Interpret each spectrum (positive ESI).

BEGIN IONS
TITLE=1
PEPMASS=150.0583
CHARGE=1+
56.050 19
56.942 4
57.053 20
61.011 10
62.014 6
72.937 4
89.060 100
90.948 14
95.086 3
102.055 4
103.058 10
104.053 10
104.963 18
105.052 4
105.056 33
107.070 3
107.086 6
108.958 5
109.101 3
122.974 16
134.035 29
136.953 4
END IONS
[M+H]+ of C5H11NO2S; best candidate, uncertain: Methionine, CSCCC(N)C(=O)O. Much of the strong signal is not assigned to this ion. RT 2.5 min.

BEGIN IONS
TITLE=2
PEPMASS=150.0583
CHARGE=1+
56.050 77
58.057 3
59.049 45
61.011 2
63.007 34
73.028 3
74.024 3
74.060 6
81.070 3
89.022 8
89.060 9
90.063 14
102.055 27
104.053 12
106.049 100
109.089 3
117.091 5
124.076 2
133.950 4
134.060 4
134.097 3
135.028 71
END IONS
Composition C5H12NO2S+; not identified further. Much of the strong signal is not assigned to this ion. RT 2.5 min.

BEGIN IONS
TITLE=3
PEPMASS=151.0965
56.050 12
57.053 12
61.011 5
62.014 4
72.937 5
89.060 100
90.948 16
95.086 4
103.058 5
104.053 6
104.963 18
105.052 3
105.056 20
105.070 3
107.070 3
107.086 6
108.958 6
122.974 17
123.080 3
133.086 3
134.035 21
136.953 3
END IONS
Likely formula C6H14O4 ([M+H]+, ion C6H15O4+). RT 2.5 min.

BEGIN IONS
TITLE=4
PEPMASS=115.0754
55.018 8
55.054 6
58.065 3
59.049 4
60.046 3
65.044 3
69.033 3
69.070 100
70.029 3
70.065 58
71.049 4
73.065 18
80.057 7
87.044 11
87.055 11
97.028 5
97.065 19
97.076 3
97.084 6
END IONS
Precursor loses H2O to 97.065, C2H4 to 87.044, C2H2O to 73.065, CH2O2 to 69.070. Fragments with one fitting formula: 97.065 C6H9O+, 87.055 C3H7N2O+, 87.044 C4H7O2+, 73.065 C4H9O+, 70.065 C4H8N+, 69.070 C5H9+, 55.054 C4H7+, 55.018 C3H3O+. Possible markers: 70.065 (proline immonium). RT 2.6 min.

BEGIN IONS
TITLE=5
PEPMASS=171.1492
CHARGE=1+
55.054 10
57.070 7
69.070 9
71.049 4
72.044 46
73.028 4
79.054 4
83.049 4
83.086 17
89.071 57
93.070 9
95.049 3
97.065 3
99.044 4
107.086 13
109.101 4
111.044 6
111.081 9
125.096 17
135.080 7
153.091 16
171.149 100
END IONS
Tentatively 3-Cyclohexyl-1,1-dimethylurea, CN(C)C(=O)NC1CCCCC1 or a related isomer (C9H18N2O, [M+H]+). A better scan would help confirm this. Estimated probability 0.53. RT 2.6 min.
Assigned peaks: 55.054 C4H7+ | 57.070 C4H9+ | 69.070 C5H9+ | 71.049 C4H7O+ | 72.044 C3H6NO+ (loss of C6H13N) | 79.054 C6H7+ (loss of C3H12N2O) | 83.049 C5H7O+ (loss of C4H12N2) | 83.086 C6H11+ (loss of C3H8N2O) | 89.071 C3H9N2O+ (loss of C6H10) | 93.070 C7H9+ (loss of C2H10N2O) | 97.065 C6H9O+ (loss of C3H10N2) | 107.086 C8H11+ (loss of CH8N2O) | 109.101 C8H13+ (loss of CH6N2O) | 111.081 C7H11O+ (loss of C2H8N2) | 125.096 C8H13O+ (loss of CH6N2) | 171.149 C9H19N2O+ precursor
Structure candidates for C9H18N2O [M+H]+, most likely first: 0.28 3-Cyclohexyl-1,1-dimethylurea, CN(C)C(=O)NC1CCCCC1 | 0.72 something else

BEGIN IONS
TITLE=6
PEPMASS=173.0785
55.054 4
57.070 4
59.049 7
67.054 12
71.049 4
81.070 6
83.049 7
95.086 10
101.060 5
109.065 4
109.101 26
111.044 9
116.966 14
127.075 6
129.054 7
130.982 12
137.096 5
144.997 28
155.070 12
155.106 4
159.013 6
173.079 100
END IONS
Best ion formula, uncertain: C6H14NaO4+. RT 2.6 min.

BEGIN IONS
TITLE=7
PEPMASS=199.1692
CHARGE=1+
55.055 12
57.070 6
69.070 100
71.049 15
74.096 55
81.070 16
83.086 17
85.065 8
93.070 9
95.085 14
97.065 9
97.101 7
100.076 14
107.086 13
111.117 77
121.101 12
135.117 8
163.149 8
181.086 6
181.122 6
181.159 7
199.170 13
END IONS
Likely formula C12H22O2 ([M+H]+, ion C12H23O2+). Estimated probability 0.86. RT 2.6 min.
Assigned peaks: 55.055 C4H7+ | 57.070 C4H9+ | 69.070 C5H9+ | 71.049 C4H7O+ | 81.070 C6H9+ | 83.086 C6H11+ | 85.065 C5H9O+ | 93.070 C7H9+ | 95.085 C7H11+ | 97.065 C6H9O+ | 97.101 C7H13+ | 107.086 C8H11+ (loss of C4H12O2) | 111.117 C8H15+ (loss of C4H8O2) | 121.101 C9H13+ (loss of C3H10O2) | 135.117 C10H15+ (loss of C2H8O2) | 163.149 C12H19+ (loss of 2 H2O) | 181.159 C12H21O+ (loss of H2O) | 199.170 C12H23O2+ precursor

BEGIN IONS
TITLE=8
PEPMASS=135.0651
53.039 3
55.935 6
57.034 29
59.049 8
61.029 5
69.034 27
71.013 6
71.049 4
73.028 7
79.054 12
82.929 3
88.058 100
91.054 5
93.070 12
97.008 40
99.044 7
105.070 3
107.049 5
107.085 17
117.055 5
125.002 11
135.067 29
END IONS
Likely formula C5H10O4 ([M+H]+, ion C5H11O4+). Much of the strong signal is not assigned to this ion. RT 2.6 min.

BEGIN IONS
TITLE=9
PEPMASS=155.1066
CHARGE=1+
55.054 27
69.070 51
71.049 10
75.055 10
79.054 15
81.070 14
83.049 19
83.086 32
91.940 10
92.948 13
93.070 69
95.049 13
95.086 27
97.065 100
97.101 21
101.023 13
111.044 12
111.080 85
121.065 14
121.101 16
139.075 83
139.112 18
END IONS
Likely formula C9H14O2 ([M+H]+, ion C9H15O2+). Estimated probability 0.90. RT 2.6 min.
Assigned peaks: 55.054 C4H7+ | 69.070 C5H9+ (loss of C4H6O2) | 71.049 C4H7O+ (loss of C5H8O) | 79.054 C6H7+ (loss of C3H8O2) | 81.070 C6H9+ (loss of C3H6O2) | 83.049 C5H7O+ (loss of C4H8O) | 83.086 C6H11+ (loss of C3H4O2) | 93.070 C7H9+ (loss of C2H6O2) | 95.049 C6H7O+ (loss of C3H8O) | 95.086 C7H11+ (loss of C2H4O2) | 97.065 C6H9O+ (loss of C3H6O) | 97.101 C7H13+ (loss of C2H2O2) | 111.044 C6H7O2+ (loss of C3H8) | 111.080 C7H11O+ (loss of C2H4O) | 121.065 C8H9O+ (loss of CH6O) | 139.075 C8H11O2+ (loss of CH4)

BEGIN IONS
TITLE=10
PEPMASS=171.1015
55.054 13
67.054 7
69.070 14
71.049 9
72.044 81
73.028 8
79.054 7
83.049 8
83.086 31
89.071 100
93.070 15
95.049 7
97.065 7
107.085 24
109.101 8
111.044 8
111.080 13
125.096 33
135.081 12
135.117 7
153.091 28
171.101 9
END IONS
Likely formula C9H14O3 ([M+H]+, ion C9H15O3+). Estimated probability 0.82. RT 2.6 min.
Assigned peaks: 55.054 C4H7+ | 67.054 C5H7+ | 69.070 C5H9+ | 71.049 C4H7O+ | 73.028 C3H5O2+ (loss of C6H10O) | 79.054 C6H7+ (loss of C3H8O3) | 83.049 C5H7O+ (loss of C4H8O2) | 83.086 C6H11+ (loss of C3H4O3) | 93.070 C7H9+ (loss of C2H6O3) | 95.049 C6H7O+ (loss of C3H8O2) | 97.065 C6H9O+ (loss of C3H6O2) | 107.085 C8H11+ (loss of CH2O2 + H2O) | 109.101 C8H13+ (loss of CH2O3) | 111.044 C6H7O2+ (loss of C3H8O) | 111.080 C7H11O+ (loss of C2H4O2) | 125.096 C8H13O+ (loss of CH2O2) | 135.081 C9H11O+ (loss of 2 H2O) | 153.091 C9H13O2+ (loss of H2O) | 171.101 C9H15O3+ precursor

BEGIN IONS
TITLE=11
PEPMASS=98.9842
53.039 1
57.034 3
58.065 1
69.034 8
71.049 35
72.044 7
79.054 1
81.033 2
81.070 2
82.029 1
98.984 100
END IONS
No annotation. RT 2.7 min.

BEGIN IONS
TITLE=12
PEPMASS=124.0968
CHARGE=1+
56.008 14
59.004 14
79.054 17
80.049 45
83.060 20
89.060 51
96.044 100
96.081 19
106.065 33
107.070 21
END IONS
Likely formula C4H10O3 ([M+NH4]+, ion C4H14NO3+). RT 2.7 min.

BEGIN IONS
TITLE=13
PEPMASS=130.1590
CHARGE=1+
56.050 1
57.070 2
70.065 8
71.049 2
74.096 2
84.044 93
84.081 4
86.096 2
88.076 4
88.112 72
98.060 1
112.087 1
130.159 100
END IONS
Composition C8H20N+; not identified further. RT 2.7 min.

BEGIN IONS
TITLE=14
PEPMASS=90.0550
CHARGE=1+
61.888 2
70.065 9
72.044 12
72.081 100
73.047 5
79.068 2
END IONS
Composition C3H8NO2+; not identified further. RT 2.7 min.

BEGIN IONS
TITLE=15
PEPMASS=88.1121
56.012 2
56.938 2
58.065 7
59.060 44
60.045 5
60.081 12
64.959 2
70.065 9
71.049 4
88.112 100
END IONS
Likely formula C5H13N ([M+H]+, ion C5H14N+). RT 2.7 min.

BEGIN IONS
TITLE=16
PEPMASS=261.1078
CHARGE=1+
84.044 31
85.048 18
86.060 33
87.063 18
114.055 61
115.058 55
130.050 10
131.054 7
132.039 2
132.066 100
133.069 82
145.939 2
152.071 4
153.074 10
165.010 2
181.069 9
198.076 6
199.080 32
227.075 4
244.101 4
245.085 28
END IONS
Likely formula C10H16N2O6 ([M+H]+, ion C10H17N2O6+). RT 2.7 min.

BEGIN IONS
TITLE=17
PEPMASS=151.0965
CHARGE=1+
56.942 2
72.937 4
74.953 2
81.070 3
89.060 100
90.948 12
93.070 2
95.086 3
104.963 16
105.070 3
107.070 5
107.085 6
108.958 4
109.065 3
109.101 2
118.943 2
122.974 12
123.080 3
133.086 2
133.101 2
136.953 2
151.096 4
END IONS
[M+H]+ of C6H14O4; best candidate, uncertain: Triethylene glycol, OCCOCCOCCO. Estimated probability 0.50. RT 2.7 min.
Assigned peaks: 89.060 C4H9O2+ (loss of C2H6O2) | 107.070 C4H11O3+ (loss of C2H4O) | 151.096 C6H15O4+ precursor
Structure candidates for C6H14O4 [M+H]+, most likely first: 0.50 Triethylene glycol, OCCOCCOCCO | 0.50 something else

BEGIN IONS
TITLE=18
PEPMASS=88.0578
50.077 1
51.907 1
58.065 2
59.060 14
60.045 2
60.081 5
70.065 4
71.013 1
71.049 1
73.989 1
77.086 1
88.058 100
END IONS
No confident match or formula. RT 2.7 min.

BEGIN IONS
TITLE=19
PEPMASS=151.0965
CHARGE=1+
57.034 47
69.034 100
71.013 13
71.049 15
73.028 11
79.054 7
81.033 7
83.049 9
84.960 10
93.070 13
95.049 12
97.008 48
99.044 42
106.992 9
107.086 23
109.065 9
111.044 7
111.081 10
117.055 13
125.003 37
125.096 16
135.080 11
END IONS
Likely formula C6H14O4 ([M+H]+, ion C6H15O4+). Estimated probability 0.81. RT 2.8 min.
Assigned peaks: 57.034 C3H5O+ (loss of C3H10O3) | 69.034 C4H5O+ (loss of C2H10O3) | 71.013 C3H3O2+ (loss of C3H12O2) | 71.049 C4H7O+ (loss of C2H8O3) | 73.028 C3H5O2+ (loss of C3H10O2) | 79.054 C6H7+ (loss of H8O4) | 81.033 C5H5O+ (loss of CH10O3) | 83.049 C5H7O+ (loss of CH8O3) | 99.044 C5H7O2+ (loss of CH8O2) | 117.055 C5H9O3+ (loss of CH6O)

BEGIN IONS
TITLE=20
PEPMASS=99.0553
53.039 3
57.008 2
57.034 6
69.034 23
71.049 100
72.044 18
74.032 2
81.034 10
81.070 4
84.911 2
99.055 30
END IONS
Likely formula C4H6N2O ([M+H]+, ion C4H7N2O+). RT 2.8 min.

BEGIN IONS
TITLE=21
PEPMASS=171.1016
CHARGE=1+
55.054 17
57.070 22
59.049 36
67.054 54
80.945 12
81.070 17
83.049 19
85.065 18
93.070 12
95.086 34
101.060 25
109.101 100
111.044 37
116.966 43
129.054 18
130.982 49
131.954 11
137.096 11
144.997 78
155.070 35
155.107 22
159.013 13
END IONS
Likely formula C9H14O3 ([M+H]+, ion C9H15O3+). Estimated probability 0.78. RT 2.8 min.
Assigned peaks: 55.054 C4H7+ | 57.070 C4H9+ | 59.049 C3H7O+ | 67.054 C5H7+ | 81.070 C6H9+ (loss of C3H6O3) | 83.049 C5H7O+ (loss of C4H8O2) | 85.065 C5H9O+ (loss of C4H6O2) | 93.070 C7H9+ (loss of C2H6O3) | 95.086 C7H11+ (loss of C2H4O3) | 101.060 C5H9O2+ (loss of C4H6O) | 109.101 C8H13+ (loss of CH2O3) | 111.044 C6H7O2+ (loss of C3H8O) | 129.054 C6H9O3+ (loss of C3H6) | 155.070 C8H11O3+ (loss of CH4)

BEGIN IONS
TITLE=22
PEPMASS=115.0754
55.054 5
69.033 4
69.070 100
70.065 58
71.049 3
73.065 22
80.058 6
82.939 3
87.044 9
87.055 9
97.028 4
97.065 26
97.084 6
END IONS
Precursor loses H2O to 97.065, C2H2O to 73.065, CH2O2 to 69.070. Fragments with one fitting formula: 97.065 C6H9O+, 87.055 C3H7N2O+, 87.044 C4H7O2+, 73.065 C4H9O+, 70.065 C4H8N+, 69.070 C5H9+. Possible markers: 70.065 (proline immonium). RT 2.8 min.

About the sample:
Mass spectrometer: Q Exactive HF
Run type: pooled QC
Method: reverse phase, positive mode, data dependent acquisition, Q Exactive HF
Dataset: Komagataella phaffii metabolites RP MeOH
